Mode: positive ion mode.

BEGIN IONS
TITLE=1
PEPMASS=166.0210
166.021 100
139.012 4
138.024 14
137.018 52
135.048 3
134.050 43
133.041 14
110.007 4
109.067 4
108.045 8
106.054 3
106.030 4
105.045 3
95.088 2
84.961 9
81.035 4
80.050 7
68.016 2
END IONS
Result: Small ions: 139.012 C5H3N2O3+. Observed at 4.1 min.

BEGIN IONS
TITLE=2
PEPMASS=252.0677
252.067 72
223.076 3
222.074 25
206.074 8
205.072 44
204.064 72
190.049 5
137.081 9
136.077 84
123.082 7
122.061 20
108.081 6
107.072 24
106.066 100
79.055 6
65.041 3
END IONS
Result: Best ion formula, uncertain: C10H13F3NOS+. Estimated probability 0.69. Observed at 4.0 min.
Candidates for C10H12F3NOS [M+H]+, with the chance of each: 22% CSCc1nccc(OCC(F)(F)F)c1C | 78% other

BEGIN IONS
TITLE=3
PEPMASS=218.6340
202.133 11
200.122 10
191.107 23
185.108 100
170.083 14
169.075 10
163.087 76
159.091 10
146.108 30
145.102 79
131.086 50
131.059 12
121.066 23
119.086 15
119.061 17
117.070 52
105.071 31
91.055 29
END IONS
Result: Unassigned. Observed at 3.7 min.

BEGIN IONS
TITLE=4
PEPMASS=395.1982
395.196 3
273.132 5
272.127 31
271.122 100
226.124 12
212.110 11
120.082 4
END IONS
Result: Best ion formula, uncertain: C23H27N2O4+. This scan alone may not settle the call. Estimated probability 0.77. Observed at 4.0 min.

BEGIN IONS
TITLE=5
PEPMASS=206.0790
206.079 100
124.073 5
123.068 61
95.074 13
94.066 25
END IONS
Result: Tentative formulas, best first: C11H12NO3+ (score 0.26, explains 91%). Small ions: 94.066 C6H8N+. Observed at 3.0 min.

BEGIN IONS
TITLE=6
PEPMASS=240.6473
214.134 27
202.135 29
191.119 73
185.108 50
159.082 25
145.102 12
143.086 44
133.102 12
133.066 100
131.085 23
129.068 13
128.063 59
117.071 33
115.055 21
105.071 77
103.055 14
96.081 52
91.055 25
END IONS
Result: No annotation. Observed at 3.9 min.

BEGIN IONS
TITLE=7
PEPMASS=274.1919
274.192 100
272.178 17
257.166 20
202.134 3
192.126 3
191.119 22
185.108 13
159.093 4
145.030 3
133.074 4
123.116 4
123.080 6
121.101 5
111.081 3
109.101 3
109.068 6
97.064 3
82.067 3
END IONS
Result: [M+H]+ of C16H23N3O; a weak lead is 1-(2-ethoxyethyl)-2-piperidin-4-ylbenzimidazole, CCOCCn1c(C2CCNCC2)nc2ccccc21 or something close to it. Likely class: Benzimidazoles. Estimated probability 0.51. Observed at 3.9 min.
Candidates for C16H23N3O [M+H]+, with the chance of each: 37% 1-(2-ethoxyethyl)-2-piperidin-4-ylbenzimidazole, CCOCCn1c(C2CCNCC2)nc2ccccc21 | 63% other

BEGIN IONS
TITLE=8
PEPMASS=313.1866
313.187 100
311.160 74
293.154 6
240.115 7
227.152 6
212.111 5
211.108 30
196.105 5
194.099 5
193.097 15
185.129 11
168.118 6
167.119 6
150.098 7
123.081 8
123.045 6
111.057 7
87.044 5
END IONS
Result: Small ions: 111.057 C5H7N2O+, 87.044 C4H7O2+. Observed at 3.1 min.

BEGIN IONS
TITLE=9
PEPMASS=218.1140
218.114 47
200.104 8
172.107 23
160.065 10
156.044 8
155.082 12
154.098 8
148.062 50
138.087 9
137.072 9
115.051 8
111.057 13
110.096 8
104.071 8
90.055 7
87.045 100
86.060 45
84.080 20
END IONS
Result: C8H16N3O4+; most likely C8H15N3O4 as [M+H]+. No structure assigned. Estimated probability 0.80. Observed at 0.4 min.

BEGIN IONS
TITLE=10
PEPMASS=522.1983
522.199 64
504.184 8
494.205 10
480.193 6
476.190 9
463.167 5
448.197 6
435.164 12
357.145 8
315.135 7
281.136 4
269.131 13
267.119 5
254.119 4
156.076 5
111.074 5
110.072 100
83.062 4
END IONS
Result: Unassigned. Observed at 3.4 min.

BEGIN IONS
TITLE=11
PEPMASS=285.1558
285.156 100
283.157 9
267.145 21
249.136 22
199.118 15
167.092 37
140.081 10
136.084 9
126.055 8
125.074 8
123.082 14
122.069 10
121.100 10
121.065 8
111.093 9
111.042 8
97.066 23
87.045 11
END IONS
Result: Tentative formulas, best first: C12H21N4O4+ (score 0.73, explains 88%). Top candidate: [M+H]+ of C12H20N4O4. Neutral losses: H2O to 267.145, 2 H2O to 249.136. Small ions: 111.093 C6H11N2+, 97.066 C6H9O+, 87.045 C4H7O2+. Observed at 1.4 min.

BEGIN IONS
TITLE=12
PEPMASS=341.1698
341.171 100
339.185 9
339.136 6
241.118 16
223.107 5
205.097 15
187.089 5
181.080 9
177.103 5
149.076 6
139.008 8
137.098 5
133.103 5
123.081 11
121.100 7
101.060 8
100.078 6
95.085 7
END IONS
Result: C16H25N2O6+; most likely C16H24N2O6 as [M+H]+. No structure assigned. This scan alone may not settle the call. Estimated probability 0.84. Observed at 3.0 min.

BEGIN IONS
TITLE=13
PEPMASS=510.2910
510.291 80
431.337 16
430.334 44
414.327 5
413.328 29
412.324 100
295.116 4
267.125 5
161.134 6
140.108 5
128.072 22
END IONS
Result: Neutral losses: SO3 to 430.334. Small ions: 128.072 C6H10NO2+. Observed at 4.0 min.

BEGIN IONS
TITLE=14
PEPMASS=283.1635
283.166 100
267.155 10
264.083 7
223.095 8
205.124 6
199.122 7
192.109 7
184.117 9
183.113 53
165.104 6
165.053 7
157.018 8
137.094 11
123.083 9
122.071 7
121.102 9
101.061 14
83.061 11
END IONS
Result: Tentative formulas, best first: C14H23N2O4+ (score 0.21, explains 62%). Small ions: 121.102 C9H13+, 83.061 C4H7N2+. Observed at 1.2 min.

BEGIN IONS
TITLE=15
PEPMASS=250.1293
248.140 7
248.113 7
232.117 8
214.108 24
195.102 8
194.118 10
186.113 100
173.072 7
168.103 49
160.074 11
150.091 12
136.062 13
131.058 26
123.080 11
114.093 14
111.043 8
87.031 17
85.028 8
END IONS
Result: Best ion formula, uncertain: C10H20NO6+. Estimated probability 0.54. Observed at 0.3 min.
Candidates for C10H19NO6 [M+H]+, with the chance of each: 10% Conagenin, CC(O)C(C)C(O)C(=O)NC(C)(CO)C(=O)O | 90% other

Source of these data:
Study organism: Homo sapiens
Acquired on: maXis
Method: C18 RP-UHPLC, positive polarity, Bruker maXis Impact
Extract: ethanol
Title: CIAO C18-LC-MS/MS Positive Polarity
